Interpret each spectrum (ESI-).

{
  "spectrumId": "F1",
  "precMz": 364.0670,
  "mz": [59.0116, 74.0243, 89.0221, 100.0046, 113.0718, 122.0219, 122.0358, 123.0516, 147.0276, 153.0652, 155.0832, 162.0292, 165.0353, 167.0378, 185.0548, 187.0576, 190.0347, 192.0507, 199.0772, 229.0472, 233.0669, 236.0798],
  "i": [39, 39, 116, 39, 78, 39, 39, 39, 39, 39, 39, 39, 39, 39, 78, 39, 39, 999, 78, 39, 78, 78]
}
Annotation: Small ions: 113.0718 C5H9N2O-. Ranked ion formulas (unconfirmed): C10H15N5O8P- (100% of fragment height). Observed at 241 s.

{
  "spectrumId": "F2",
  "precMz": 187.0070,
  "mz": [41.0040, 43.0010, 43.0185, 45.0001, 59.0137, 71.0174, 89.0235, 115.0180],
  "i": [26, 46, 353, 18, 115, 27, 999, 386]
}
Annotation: Tentative composition C7H7O4S-. Observed at 241 s.
Fragment ions: 89.0235 C3H5O3- (C4H2OS lost); 59.0137 C2H3O2- (C5H4O2S lost); 43.0185 C2H3O- (C5H4O3S lost)
Candidates for C7H8O4S [M-H]-, with the chance of each: 2-oxobut-3-enethioyl 2-hydroxypropanoate, C=CC(=O)C(=S)OC(=O)C(C)O 0.20; not listed 0.80

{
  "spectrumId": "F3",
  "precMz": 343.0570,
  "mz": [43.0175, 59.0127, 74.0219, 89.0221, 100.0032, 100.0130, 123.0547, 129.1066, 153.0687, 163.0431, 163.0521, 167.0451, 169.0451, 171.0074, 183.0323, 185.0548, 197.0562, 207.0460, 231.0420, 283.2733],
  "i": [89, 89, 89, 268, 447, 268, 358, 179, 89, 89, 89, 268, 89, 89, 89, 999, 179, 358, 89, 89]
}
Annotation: Small ions: 100.0032 C3H2NO3-, 59.0127 C2H3O2-, 43.0175 C2H3O-. Observed at 241 s.

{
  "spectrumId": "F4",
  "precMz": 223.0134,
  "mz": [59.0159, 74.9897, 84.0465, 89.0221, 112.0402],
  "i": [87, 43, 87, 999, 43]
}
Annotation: Ranked ion formulas (unconfirmed): C12H6ClF2- (50% of fragment height). Top candidate: [M-H]- of C12H7ClF2. Observed at 243 s.

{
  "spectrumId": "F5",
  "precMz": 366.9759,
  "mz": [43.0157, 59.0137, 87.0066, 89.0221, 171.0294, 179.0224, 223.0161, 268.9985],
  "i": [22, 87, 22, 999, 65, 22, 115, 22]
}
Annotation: Tentative composition C10H14Cl3O8-. Some main peaks are unassigned, so the spectrum may be mixed. Observed at 243 s.

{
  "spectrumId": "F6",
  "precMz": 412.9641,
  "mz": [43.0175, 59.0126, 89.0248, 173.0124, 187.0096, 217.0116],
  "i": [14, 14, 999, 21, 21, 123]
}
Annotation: Small ions: 89.0248 C3H5O3-. Commonly read as 89.0248 (lactate), though other structures fit. Ranked ion formulas (unconfirmed): C15H9O10S2- (100% of fragment height). Top candidate: [M-H]- of C15H10O10S2. Observed at 244 s.

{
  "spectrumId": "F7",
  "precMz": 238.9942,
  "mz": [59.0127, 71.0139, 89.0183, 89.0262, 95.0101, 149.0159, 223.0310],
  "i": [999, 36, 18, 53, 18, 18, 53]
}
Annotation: Small ions: 59.0127 C2H3O2-. Ranked ion formulas (unconfirmed): C10H8O3PS- (71% of fragment height); C9H7N2O2S2- (76% of fragment height). Observed at 244 s.

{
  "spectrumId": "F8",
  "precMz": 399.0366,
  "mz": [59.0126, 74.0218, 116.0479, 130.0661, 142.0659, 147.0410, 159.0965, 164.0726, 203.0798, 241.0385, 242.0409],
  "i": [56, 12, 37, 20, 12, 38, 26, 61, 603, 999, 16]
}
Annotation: Small ions: 59.0126 C2H3O2-. Observed at 251 s.

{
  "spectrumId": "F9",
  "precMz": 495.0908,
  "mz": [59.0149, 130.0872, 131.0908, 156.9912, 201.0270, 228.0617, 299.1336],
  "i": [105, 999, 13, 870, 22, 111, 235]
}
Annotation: Small ions: 59.0149 C2H3O2-. Ranked ion formulas (unconfirmed): C21H23N2O8S2- (100% of fragment height). Observed at 253 s.

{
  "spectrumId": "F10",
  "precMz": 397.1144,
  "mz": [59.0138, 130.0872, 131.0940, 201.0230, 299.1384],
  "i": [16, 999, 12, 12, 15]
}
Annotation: Ranked ion formulas (unconfirmed): C18H22ClN2O6- (100% of fragment height). Observed at 253 s.

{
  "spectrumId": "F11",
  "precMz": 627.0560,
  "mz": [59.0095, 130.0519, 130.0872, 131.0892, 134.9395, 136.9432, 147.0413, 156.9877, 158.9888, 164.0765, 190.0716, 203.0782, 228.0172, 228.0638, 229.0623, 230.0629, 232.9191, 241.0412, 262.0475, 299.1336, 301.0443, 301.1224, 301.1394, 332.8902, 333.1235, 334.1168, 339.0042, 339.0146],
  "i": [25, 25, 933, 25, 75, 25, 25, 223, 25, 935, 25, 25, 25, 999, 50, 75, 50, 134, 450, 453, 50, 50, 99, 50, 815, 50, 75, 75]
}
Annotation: Ranked ion formulas (unconfirmed): C19H25N4O14P2S- (100% of fragment height). Observed at 253 s.

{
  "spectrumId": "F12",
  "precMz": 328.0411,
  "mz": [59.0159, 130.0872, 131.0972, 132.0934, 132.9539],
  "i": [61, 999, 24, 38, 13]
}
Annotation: Ranked ion formulas (unconfirmed): C9H15NO10P- (70% of fragment height). Observed at 254 s.

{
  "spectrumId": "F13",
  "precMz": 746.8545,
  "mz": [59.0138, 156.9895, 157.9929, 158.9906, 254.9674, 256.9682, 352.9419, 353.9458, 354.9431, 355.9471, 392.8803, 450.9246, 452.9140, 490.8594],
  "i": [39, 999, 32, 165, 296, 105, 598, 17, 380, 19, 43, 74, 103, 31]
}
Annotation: Reads as salt cluster ion (C11H16O22PNa6K2-). Observed at 256 s.

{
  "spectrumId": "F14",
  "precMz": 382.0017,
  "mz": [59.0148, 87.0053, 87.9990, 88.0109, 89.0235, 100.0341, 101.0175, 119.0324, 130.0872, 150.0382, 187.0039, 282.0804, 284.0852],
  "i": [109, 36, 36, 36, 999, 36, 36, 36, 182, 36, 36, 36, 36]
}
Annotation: Small ions: 89.0235 C3H5O3-, 59.0148 C2H3O2-. Commonly read as 89.0235 (lactate), though other structures fit. Ranked ion formulas (unconfirmed): C10H12N3O9S2- (84% of fragment height). Observed at 259 s.

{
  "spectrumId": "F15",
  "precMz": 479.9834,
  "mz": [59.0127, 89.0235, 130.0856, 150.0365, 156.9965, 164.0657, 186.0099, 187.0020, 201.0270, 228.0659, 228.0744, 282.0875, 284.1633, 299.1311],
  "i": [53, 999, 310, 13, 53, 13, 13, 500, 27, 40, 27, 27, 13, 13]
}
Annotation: Small ions: 89.0235 C3H5O3-, 59.0127 C2H3O2-. Commonly read as 89.0235 (lactate), though other structures fit. Observed at 259 s.

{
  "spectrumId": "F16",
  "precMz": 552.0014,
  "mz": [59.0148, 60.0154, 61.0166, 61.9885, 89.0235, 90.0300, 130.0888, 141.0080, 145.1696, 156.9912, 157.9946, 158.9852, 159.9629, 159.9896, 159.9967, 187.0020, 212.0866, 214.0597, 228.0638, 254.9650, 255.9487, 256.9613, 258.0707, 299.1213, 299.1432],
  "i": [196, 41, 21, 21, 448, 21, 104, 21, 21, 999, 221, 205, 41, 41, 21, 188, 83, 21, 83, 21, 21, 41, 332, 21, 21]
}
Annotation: Small ions: 89.0235 C3H5O3-, 59.0148 C2H3O2-. Commonly read as 89.0235 (lactate), though other structures fit. Observed at 259 s.

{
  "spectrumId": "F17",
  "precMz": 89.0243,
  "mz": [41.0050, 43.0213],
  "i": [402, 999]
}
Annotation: Composition C3H5O3-; not identified further. A better scan would help confirm this. Observed at 260 s.

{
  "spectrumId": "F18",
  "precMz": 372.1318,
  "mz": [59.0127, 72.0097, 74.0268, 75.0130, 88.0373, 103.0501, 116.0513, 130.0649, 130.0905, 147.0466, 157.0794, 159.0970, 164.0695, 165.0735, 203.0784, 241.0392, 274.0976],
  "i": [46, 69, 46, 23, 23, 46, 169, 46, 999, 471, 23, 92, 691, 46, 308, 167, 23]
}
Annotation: Small ions: 116.0513 C8H6N-, 72.0097 C2H2NO2-. Observed at 261 s.

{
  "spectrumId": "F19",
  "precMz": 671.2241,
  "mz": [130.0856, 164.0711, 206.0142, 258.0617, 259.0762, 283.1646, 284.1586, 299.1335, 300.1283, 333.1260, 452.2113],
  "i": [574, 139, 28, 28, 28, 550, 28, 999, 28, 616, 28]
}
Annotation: Ranked ion formulas (unconfirmed): C24H39N4O18- (100% of fragment height). Observed at 262 s.

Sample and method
Organism: Homo sapiens
Mass spectrometer: ABI Sciex 6600 TripleTOF
Strain: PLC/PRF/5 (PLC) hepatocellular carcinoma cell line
Genotype: circLARP2 knockout
Material: Cultured cells
Run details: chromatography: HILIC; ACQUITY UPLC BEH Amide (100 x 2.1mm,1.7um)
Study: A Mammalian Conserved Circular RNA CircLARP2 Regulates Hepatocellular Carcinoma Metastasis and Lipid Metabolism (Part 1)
